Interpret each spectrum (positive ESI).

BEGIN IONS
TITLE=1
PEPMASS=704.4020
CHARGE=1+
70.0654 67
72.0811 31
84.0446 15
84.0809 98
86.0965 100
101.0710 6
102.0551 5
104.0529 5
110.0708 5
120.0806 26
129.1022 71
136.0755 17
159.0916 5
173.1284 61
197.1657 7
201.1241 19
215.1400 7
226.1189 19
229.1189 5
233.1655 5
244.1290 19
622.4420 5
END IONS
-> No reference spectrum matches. No confident formula. Low-mass fragments fit 129.1022 C6H13N2O+, 86.0965 C5H12N+, 84.0809 C5H10N+. RT 3.0 min.

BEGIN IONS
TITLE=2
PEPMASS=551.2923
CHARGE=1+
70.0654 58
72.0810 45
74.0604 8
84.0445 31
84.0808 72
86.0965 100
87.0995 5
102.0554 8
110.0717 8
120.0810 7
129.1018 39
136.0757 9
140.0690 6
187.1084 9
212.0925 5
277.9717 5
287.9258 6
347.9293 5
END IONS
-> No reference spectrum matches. Candidate ion formulas, none certain: C23H43N4O11+ (score 0.11, explains 88%). Low-mass fragments fit 86.0965 C5H12N+, 84.0808 C5H10N+, 70.0654 C4H8N+. RT 3.8 min.

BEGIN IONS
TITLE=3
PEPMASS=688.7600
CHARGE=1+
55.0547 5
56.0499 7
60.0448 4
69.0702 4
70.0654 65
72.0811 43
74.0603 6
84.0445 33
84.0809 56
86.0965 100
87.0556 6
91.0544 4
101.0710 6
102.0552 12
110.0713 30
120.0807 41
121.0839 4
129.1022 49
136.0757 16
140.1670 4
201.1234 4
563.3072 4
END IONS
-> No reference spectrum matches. No confident formula. Low-mass fragments fit 86.0965 C5H12N+, 84.0809 C5H10N+, 70.0654 C4H8N+. RT 4.3 min.

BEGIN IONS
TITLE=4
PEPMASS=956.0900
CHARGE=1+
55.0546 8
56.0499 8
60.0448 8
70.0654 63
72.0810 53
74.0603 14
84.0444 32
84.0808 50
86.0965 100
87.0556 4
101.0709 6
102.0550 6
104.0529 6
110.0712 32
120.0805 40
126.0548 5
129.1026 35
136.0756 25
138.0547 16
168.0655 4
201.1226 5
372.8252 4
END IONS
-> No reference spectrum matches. No confident formula. Low-mass fragments fit 86.0965 C5H12N+, 72.0810 C4H10N+, 70.0654 C4H8N+. RT 5.2 min.

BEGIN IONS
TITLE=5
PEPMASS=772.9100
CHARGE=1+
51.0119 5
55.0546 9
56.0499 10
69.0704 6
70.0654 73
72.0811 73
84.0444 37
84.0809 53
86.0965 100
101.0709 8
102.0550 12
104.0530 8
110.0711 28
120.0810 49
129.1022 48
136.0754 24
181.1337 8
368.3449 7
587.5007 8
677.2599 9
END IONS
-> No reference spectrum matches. No confident formula. Low-mass fragments fit 86.0965 C5H12N+, 72.0811 C4H10N+, 70.0654 C4H8N+. RT 5.6 min.

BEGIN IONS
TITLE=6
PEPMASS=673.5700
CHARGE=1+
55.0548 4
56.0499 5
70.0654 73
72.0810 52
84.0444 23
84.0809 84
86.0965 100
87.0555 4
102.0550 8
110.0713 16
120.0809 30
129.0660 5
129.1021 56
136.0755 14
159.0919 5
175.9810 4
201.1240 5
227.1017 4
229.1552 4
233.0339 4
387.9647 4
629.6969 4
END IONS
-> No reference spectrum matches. Candidate ion formulas, none certain: C38H77N2O7+ (score 0.15, explains 88%). Low-mass fragments fit 86.0965 C5H12N+, 84.0809 C5H10N+, 70.0654 C4H8N+. RT 3.7 min.

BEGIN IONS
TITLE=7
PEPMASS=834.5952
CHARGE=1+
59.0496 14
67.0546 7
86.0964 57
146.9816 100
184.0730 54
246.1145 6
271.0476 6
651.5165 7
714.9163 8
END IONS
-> Main product ions: 146.9816 C2H5NaO4P+, 86.0964 C5H12N+, 59.0496 C3H7O+. Tentative composition C46H86NNaO8P+. Likely class: Glycerophospholipids. RT 8.2 min.

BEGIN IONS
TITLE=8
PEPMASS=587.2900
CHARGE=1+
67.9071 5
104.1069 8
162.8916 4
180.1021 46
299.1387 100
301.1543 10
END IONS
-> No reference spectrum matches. Candidate ion formulas, none certain: C38H39N2O4+ (score 0.18, explains 84%). Low-mass fragments fit 104.1069 C5H14NO+. RT 6.5 min.

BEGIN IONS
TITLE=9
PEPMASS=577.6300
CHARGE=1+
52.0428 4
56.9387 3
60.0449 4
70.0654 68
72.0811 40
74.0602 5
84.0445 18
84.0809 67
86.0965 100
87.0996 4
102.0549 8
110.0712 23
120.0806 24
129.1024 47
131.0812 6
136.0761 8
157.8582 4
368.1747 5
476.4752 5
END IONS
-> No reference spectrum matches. No confident formula. Low-mass fragments fit 86.0965 C5H12N+, 84.0809 C5H10N+, 70.0654 C4H8N+. RT 3.7 min.

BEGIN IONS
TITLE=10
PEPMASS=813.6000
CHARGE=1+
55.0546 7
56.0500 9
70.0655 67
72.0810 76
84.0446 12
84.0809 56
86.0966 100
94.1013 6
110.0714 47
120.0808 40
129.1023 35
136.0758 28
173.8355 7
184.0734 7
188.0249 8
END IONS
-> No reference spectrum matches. No confident formula. Low-mass fragments fit 86.0966 C5H12N+, 72.0810 C4H10N+, 70.0655 C4H8N+. RT 5.8 min.

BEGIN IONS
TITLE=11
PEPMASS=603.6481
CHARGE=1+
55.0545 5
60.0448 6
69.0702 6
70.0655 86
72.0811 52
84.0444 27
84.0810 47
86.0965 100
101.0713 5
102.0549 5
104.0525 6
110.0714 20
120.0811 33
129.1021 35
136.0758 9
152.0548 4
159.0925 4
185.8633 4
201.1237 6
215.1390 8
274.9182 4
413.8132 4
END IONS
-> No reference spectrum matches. No confident formula. Low-mass fragments fit 86.0965 C5H12N+, 72.0811 C4H10N+, 70.0655 C4H8N+. RT 3.6 min.

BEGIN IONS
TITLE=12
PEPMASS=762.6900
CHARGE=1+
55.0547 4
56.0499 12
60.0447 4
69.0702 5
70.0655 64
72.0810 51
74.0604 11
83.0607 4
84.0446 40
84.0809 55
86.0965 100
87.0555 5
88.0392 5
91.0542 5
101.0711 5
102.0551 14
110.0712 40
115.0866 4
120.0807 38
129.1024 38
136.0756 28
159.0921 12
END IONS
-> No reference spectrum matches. No confident formula. Low-mass fragments fit 86.0965 C5H12N+, 84.0809 C5H10N+, 70.0655 C4H8N+. RT 4.3 min.

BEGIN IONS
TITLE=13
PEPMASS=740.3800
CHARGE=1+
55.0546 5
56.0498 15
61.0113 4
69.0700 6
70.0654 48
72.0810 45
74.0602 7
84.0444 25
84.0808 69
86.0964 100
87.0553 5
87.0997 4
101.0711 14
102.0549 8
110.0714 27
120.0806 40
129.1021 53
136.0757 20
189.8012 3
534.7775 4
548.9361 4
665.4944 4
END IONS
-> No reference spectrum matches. Candidate ion formulas, none certain: C32H58N3O16+ (score 0.09, explains 91%). Low-mass fragments fit 129.1021 C6H13N2O+, 86.0964 C5H12N+, 84.0808 C5H10N+. RT 4.1 min.

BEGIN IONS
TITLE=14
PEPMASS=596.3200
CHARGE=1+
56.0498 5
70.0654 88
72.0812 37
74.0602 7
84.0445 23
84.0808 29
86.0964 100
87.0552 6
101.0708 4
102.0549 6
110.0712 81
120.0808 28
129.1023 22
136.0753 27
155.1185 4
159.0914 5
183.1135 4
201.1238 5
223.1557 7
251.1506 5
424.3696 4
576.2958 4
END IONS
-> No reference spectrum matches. No confident formula. Low-mass fragments fit 110.0712 C5H8N3+, 86.0964 C5H12N+, 70.0654 C4H8N+. RT 3.3 min.

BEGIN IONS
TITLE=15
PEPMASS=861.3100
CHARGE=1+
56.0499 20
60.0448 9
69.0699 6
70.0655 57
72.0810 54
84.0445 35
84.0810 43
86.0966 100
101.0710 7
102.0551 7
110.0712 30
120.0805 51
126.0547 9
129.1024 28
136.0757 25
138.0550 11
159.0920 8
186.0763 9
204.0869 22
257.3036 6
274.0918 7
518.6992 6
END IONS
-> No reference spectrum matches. No confident formula. Low-mass fragments fit 86.0966 C5H12N+, 72.0810 C4H10N+, 70.0655 C4H8N+. RT 5.6 min.

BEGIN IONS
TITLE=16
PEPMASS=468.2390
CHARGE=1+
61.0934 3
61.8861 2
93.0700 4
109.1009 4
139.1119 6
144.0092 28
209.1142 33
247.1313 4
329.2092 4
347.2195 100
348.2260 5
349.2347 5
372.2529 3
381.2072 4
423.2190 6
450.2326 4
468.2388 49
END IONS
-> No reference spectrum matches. Candidate ion formulas, none certain: C22H39NNaO6S+ (score 0.31, explains 89%). Low-mass fragments fit 139.1119 C9H15O+. RT 4.8 min.

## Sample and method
Source: Mus musculus
Acquired on: Q Exactive
Method: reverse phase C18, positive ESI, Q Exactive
Material: ileum
Extract: methanol-water (1:1)
Title: ABX 3D Mouse Plates 1-16
Keywords: 3DMouse
